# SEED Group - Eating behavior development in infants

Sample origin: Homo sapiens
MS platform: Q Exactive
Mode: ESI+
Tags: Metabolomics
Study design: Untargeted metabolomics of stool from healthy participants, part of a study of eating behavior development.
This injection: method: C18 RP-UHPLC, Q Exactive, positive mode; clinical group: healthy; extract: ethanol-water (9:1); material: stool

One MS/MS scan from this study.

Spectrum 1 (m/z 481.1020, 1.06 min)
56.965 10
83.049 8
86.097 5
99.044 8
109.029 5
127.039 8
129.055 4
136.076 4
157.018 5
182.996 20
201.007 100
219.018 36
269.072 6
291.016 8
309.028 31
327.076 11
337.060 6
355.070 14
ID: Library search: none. No formula scored well. Small ions: 127.039 C6H7O3+, 99.044 C5H7O2+, 83.049 C5H7O+.
